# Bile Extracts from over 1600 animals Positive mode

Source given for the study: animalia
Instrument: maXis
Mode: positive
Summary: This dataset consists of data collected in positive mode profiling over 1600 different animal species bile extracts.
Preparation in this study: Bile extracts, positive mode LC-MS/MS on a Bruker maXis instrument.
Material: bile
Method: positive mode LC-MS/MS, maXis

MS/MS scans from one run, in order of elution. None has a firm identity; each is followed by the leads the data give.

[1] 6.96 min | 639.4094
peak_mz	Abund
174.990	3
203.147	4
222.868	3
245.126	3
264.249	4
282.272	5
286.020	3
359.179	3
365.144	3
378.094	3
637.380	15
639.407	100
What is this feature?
Composition C33H60NaO10+; not identified further. Another ion of the same compound would help confirm this.

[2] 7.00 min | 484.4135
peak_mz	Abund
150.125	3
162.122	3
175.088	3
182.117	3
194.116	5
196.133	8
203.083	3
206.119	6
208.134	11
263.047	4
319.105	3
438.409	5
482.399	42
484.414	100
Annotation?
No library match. Ranked ion formulas (unconfirmed): C32H54NO2+ (59% of fragment height). Top candidate: [M+H]+ of C32H53NO2. If C32H54NO2+: fragment formulas: 438.409 C31H52N+, 208.134 C12H18NO2+, 196.133 C11H18NO2+, 194.116 C11H16NO2+, 182.117 C10H16NO2+. Losses from the precursor: CH2O2 to 438.409.

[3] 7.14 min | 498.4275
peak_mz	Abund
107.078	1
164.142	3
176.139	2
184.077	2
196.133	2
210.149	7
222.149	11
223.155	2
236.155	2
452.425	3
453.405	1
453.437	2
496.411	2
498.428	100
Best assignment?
Tentative composition C33H56NO2+. (p = 0.54).
Assigned peaks: 164.142 C11H18N+ | 196.133 C11H18NO2+ | 210.149 C12H20NO2+ | 222.149 C13H20NO2+ | 452.425 C32H54N+ (loss of CH2O2) | 453.405 C32H53O+ (loss of CH3NO) | 498.428 precursor

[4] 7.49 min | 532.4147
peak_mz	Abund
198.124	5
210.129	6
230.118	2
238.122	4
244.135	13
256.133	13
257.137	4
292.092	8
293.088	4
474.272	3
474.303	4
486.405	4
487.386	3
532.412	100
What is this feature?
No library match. Formula: undetermined. Losses from the precursor: CH2O2 to 486.405.

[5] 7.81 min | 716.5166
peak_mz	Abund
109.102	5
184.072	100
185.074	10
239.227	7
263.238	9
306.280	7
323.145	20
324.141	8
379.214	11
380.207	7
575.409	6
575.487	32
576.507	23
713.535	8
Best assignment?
Tentative composition C39H75NO8P+.
Assigned peaks: 184.072 C5H15NO4P+ | 263.238 C18H31O+ | 306.280 C20H36NO+ | 575.409 C31H60O7P+ | 576.507 C33H71NO4P+

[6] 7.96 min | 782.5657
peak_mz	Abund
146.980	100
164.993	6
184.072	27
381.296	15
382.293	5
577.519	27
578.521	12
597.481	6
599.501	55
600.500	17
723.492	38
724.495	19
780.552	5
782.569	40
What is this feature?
Probably PC 34:1, C42H82NO8P, as [M+Na]+. (p = 0.84).
Assigned peaks: 146.980 C2H5NaO4P+ | 723.492 C39H73NaO8P+ (loss of C3H9N) | 782.569 precursor

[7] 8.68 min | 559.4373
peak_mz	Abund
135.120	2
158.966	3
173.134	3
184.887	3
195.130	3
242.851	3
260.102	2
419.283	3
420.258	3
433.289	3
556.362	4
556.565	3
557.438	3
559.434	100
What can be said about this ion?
Tentative composition C33H60NaO5+. A better scan would help confirm this.

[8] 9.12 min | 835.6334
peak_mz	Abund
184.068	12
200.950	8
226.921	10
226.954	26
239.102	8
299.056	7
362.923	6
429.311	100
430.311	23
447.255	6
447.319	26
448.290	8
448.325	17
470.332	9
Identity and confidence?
Tentative composition C48H88N2O7P+. Another ion of the same compound would help confirm this. (p = 0.64)

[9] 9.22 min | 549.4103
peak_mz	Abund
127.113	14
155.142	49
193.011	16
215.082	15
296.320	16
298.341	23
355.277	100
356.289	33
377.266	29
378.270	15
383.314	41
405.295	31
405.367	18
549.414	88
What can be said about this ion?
Composition C31H58NaO6+; not identified further. Class: Glycerolipids. (p = 0.99).
Assigned peaks: 155.142 C10H19O+ | 377.266 C21H38NaO4+ | 405.295 C23H42NaO4+ | 549.414 precursor

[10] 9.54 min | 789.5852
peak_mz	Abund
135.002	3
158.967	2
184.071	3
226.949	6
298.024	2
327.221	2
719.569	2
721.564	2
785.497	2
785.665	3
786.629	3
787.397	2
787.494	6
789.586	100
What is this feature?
Tentative composition C46H82N2O6P+. A better scan would help confirm this.

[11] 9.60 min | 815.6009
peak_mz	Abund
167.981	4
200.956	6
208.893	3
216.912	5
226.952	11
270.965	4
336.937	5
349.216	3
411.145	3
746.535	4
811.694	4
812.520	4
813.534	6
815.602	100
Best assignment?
Tentative composition C48H84N2O6P+. A better scan would help confirm this.

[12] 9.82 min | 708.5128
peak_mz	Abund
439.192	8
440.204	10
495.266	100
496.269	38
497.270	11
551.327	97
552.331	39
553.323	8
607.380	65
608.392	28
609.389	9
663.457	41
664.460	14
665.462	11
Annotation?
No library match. Ranked ion formulas (unconfirmed): C37H75NO9P+ (79% of fragment height). Losses from the precursor: C2H7N to 663.457.

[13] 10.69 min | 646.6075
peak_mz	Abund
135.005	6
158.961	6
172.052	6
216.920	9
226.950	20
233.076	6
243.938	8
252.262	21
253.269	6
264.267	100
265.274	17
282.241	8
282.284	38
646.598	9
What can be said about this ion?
C42H80NO3+; most likely C42H79NO3 as [M+H]+. No structure assigned. Class: Sphingolipids. A better scan would help confirm this. (p = 0.91).
Assigned peaks: 264.267 C18H34N+ | 282.241 C17H32NO2+

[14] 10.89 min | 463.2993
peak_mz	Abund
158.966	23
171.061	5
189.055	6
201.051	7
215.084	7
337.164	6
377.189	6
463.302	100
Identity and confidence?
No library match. Ranked ion formulas (unconfirmed): C24H48O4PS+ (88% of fragment height).
